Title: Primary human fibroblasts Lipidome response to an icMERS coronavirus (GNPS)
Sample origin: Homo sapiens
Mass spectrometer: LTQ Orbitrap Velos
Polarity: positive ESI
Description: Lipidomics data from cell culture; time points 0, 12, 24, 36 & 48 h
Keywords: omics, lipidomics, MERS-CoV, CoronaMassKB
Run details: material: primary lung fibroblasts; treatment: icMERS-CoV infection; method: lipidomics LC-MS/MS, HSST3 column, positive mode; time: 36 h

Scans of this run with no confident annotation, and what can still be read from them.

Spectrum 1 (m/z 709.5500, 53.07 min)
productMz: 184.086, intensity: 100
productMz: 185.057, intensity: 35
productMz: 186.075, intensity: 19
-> Likely the lipid PC 29:0 (C37H74NO8P, [M+NH4]+). A better scan would help confirm this. (p = 0.74).
Annotated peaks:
186.075 C8H12NO4+

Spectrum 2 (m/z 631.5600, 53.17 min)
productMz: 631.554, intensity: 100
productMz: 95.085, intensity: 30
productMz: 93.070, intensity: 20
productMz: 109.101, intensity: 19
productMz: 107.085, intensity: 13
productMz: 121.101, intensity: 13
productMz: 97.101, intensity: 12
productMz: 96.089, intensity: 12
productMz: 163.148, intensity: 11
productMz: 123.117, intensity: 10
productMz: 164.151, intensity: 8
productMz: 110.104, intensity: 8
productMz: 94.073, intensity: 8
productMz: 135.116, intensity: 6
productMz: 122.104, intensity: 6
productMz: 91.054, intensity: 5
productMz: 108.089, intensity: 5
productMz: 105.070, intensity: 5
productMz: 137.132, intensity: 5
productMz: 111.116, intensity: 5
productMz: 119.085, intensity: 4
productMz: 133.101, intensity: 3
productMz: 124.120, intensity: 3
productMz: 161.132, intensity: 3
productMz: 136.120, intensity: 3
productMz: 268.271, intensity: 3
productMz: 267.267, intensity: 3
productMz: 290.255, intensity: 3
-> Candidate ion formulas, none certain: C36H75N2O6+ (73% of fragment height). Under C36H75N2O6+: fragments: 267.267 C18H35O+, 163.148 C12H19+, 161.132 C12H17+, 137.132 C10H17+, 135.116 C10H15+, 133.101 C10H13+, 123.117 C9H15+, 121.101 C9H13+, 119.085 C9H11+, 111.116 C8H15+, 109.101 C8H13+, 107.085 C8H11+, 105.070 C8H9+, 97.101 C7H13+, 95.085 C7H11+, 93.070 C7H9+, 91.054 C7H7+.

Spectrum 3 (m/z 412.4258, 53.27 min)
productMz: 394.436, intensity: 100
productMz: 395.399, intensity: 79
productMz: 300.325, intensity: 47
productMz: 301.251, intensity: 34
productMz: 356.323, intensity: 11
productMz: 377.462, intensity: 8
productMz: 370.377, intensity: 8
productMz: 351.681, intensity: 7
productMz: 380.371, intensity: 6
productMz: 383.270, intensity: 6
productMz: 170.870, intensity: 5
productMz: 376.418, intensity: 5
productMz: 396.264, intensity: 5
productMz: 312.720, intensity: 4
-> Tentative composition C25H54N3O+. A better scan would help confirm this.

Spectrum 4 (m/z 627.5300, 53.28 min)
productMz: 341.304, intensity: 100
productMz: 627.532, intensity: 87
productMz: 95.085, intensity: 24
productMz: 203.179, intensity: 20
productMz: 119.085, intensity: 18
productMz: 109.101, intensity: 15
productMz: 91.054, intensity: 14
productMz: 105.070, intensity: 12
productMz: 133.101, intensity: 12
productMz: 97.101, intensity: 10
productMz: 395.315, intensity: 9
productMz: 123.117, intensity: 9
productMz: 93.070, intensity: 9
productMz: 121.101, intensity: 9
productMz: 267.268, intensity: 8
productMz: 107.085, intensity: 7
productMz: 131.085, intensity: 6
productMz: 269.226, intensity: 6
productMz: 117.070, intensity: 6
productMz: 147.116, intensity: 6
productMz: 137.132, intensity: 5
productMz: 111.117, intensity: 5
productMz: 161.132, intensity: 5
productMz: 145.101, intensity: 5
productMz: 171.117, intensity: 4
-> Low-mass fragments fit 147.116 C11H15+, 137.132 C10H17+, 133.101 C10H13+, 131.085 C10H11+, 123.117 C9H15+, 121.101 C9H13+, 119.085 C9H11+, 117.070 C9H9+, 109.101 C8H13+, 107.085 C8H11+, 105.070 C8H9+, 97.101 C7H13+, 95.085 C7H11+, 93.070 C7H9+, 91.054 C7H7+. Candidate ion formulas, none certain: C41H71O4+ (100% of fragment height).

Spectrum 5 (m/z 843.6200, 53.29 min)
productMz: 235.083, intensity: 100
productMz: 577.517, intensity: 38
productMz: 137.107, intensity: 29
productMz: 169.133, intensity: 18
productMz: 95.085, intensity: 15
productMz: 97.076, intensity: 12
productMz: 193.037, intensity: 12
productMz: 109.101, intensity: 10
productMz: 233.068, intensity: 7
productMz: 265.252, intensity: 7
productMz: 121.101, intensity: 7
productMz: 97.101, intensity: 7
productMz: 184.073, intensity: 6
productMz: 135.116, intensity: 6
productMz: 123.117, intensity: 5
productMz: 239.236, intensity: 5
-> Low-mass fragments fit 137.107 C8H13N2+, 135.116 C10H15+, 123.117 C9H15+, 121.101 C9H13+, 109.101 C8H13+, 97.101 C7H13+, 97.076 C5H9N2+, 95.085 C7H11+.

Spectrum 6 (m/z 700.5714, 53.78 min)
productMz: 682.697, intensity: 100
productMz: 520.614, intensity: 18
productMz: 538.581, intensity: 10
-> Composition C40H78NO8+; not identified further. A better scan would help confirm this. Much of the strong signal is not assigned to this ion.

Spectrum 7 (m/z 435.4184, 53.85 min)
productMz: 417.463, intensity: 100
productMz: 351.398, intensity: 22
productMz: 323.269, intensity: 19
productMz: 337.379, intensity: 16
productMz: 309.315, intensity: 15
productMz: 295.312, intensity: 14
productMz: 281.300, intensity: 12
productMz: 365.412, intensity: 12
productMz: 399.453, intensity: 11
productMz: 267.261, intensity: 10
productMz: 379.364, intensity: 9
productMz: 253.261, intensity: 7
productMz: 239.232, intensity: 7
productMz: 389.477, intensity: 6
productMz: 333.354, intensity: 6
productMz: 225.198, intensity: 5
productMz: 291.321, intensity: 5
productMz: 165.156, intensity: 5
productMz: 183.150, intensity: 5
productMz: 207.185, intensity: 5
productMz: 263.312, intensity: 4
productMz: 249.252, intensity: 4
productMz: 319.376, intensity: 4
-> Composition C29H55O2+; not identified further. A better scan would help confirm this. Much of the strong signal is not assigned to this ion.

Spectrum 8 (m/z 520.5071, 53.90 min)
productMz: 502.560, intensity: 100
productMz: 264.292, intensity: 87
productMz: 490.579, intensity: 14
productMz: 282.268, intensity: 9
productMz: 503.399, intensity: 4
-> Composition C34H66NO2+; not identified further. A better scan would help confirm this. Much of the strong signal is not assigned to this ion.
